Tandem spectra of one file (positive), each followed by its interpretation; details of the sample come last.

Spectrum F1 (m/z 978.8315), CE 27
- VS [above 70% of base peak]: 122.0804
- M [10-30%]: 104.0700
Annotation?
By mass alone: 122.0804 C4H12NO3+, 104.0700 C4H10NO2+. Elutes at 899 s.

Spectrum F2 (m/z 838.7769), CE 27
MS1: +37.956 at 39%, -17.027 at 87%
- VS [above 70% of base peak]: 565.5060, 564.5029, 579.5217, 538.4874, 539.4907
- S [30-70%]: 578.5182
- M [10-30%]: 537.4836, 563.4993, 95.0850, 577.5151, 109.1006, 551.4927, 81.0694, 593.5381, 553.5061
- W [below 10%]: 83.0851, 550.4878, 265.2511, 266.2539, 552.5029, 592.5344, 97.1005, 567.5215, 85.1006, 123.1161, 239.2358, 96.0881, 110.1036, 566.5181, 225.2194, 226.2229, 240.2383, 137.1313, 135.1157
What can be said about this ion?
Ion formula C52H102NO6+; adduct and structure open. The selected precursor is its M+2 isotope peak. Confidence 0.92. Elutes at 900 s.

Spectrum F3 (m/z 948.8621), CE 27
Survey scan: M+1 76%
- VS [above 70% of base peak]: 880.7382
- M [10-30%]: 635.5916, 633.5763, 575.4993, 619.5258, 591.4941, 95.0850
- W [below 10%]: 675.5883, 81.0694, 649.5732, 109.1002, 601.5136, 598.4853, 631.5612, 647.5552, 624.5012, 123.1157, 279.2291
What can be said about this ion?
Ion formula C59H114NO7+; adduct and structure open. Some main peaks are unassigned, so the spectrum may be mixed. Elutes at 902 s.

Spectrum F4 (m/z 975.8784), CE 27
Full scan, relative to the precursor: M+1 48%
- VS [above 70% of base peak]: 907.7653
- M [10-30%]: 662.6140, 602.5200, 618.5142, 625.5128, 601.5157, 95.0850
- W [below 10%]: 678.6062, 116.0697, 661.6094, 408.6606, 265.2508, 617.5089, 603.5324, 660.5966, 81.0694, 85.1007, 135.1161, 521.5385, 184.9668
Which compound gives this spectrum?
By mass alone: 116.0697 C5H10NO2+, 95.0850 C7H11+. Elutes at 905 s.

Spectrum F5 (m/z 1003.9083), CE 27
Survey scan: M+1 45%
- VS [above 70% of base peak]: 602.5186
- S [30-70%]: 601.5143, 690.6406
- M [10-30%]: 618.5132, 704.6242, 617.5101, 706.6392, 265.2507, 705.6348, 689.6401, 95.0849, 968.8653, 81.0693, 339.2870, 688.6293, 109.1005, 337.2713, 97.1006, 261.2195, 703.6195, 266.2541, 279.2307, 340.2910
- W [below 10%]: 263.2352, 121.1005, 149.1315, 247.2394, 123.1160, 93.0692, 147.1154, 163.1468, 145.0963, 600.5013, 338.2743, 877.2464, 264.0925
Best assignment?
Precursor loses H2O + NH3 to 968.8653. By mass alone: 149.1315 C11H17+, 123.1160 C9H15+, 121.1005 C9H13+, 109.1005 C8H13+, 97.1006 C7H13+, 95.0849 C7H11+, 93.0692 C7H9+, 81.0693 C6H9+. Elutes at 914 s.

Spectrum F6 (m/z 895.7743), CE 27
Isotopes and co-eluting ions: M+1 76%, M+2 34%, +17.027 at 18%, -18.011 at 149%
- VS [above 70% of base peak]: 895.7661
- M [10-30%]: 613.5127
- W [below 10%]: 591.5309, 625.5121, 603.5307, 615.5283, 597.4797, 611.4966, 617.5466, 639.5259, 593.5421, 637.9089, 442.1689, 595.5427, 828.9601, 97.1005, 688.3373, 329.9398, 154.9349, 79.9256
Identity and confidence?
Tentative composition C56H104NaO6+. Elutes at 919 s.
Assigned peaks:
m/z 97.1005 C7H13+
m/z 597.4797 C37H66NaO4+
m/z 611.4966 C38H68NaO4+
m/z 625.5121 C39H70NaO4+
m/z 639.5259 C40H72NaO4+
m/z 895.7661 precursor

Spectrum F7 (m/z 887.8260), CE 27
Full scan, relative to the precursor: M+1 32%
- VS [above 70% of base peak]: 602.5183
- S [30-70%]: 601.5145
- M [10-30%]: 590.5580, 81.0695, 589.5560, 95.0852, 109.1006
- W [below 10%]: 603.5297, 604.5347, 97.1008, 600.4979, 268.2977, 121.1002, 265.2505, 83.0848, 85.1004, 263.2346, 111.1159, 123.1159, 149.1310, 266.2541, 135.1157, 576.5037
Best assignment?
Tentative composition C57H108NO5+. Elutes at 931 s.

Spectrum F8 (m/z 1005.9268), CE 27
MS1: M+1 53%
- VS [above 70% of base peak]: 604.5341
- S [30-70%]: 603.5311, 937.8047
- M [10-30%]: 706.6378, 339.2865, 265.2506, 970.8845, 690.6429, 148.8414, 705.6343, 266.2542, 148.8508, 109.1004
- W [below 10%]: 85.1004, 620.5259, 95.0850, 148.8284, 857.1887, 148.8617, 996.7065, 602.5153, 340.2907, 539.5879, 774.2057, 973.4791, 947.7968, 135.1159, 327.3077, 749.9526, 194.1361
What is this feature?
Tentative composition C63H122NO7+. Elutes at 931 s.

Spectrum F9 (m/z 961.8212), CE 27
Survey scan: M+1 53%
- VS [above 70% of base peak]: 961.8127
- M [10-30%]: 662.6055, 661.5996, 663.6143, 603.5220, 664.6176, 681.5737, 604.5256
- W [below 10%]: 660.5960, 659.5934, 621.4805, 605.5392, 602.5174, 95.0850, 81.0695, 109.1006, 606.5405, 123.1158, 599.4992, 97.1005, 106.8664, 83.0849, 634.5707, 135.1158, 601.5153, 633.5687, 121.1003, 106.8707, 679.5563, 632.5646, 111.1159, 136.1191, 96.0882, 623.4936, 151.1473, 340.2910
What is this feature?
Tentative composition C61H110NaO6+. Elutes at 938 s.

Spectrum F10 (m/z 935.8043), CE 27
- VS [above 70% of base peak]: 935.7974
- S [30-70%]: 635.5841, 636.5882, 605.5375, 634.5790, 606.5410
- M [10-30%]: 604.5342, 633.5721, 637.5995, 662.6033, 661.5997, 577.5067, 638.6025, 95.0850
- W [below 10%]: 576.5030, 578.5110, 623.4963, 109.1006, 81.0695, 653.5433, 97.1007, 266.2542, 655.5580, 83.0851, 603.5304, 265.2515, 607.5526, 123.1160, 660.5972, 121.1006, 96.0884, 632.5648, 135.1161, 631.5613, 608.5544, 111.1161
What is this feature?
Tentative composition C59H108NaO6+. The spectrum may be mixed. Elutes at 940 s.

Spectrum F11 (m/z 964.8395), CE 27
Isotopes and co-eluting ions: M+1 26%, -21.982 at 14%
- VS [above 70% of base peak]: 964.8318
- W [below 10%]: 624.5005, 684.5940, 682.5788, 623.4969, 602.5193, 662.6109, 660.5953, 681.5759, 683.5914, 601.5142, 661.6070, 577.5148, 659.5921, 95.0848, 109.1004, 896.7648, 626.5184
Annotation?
Tentative composition C60H111NNaO6+. Another ion of the same compound would help confirm this. Confidence 0.69. Elutes at 942 s.
Assigned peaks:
m/z 95.0848 C7H11+
m/z 109.1004 C8H13+
m/z 623.4969 C39H68NaO4+
m/z 682.5788 C44H76NO4+
m/z 684.5940 C44H78NO4+
m/z 964.8318 precursor

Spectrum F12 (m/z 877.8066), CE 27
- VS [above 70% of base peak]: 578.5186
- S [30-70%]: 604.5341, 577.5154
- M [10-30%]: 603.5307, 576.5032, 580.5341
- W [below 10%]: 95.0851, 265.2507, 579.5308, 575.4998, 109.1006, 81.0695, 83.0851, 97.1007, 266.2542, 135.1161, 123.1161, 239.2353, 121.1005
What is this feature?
Tentative composition C55H106NO6+. Elutes at 943 s.

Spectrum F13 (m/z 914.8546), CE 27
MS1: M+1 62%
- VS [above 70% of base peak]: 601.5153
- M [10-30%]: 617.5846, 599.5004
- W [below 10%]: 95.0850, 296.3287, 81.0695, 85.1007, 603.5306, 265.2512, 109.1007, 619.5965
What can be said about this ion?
Tentative composition C59H112NO5+. Elutes at 949 s.
Assigned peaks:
m/z 81.0695 C6H9+
m/z 85.1007 C6H13+
m/z 95.0850 C7H11+
m/z 109.1007 C8H13+
m/z 265.2512 C18H33O+
m/z 296.3287 C20H42N+
m/z 601.5153 C39H69O4+
m/z 603.5306 C39H71O4+
m/z 617.5846 C41H77O3+
m/z 619.5965 C41H79O3+

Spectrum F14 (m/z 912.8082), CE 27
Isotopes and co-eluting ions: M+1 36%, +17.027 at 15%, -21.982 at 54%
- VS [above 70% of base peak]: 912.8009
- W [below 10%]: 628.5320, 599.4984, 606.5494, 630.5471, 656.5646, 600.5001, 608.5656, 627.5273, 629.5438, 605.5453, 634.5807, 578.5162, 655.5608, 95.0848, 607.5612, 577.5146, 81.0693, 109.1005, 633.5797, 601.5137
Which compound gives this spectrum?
Tentative composition C57H108NaO6+. Elutes at 950 s.

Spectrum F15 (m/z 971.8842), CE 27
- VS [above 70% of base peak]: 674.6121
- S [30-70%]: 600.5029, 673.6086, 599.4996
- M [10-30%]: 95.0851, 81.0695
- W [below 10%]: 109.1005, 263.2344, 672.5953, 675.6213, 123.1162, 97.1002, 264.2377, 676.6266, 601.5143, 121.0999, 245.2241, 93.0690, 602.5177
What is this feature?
Tentative composition C62H116NO6+. Elutes at 951 s.

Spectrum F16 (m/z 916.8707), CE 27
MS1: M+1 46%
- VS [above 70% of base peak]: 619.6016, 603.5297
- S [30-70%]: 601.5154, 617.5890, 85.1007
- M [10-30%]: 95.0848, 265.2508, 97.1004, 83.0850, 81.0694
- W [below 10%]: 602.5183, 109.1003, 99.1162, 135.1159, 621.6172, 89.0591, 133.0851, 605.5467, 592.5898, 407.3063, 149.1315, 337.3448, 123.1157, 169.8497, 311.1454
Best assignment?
Tentative composition C59H114NO5+. Elutes at 962 s.
Assigned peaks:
m/z 81.0694 C6H9+
m/z 83.0850 C6H11+
m/z 85.1007 C6H13+
m/z 95.0848 C7H11+
m/z 97.1004 C7H13+
m/z 99.1162 C7H15+
m/z 109.1003 C8H13+
m/z 123.1157 C9H15+
m/z 135.1159 C10H15+
m/z 149.1315 C11H17+
m/z 265.2508 C18H33O+
m/z 337.3448 C23H45O+
m/z 603.5297 C39H71O4+
m/z 605.5467 C39H73O4+
m/z 619.6016 C41H79O3+
m/z 621.6172 C41H81O3+

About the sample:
Sample origin: Helicoverpa armigera
Instrument: Thermo Fusion Tribrid Orbitrap
Treatment: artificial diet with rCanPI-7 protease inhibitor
Medium: artificial diet
Time: early response (0.5-6 h)
Material: whole larvae
Method: positive mode
Run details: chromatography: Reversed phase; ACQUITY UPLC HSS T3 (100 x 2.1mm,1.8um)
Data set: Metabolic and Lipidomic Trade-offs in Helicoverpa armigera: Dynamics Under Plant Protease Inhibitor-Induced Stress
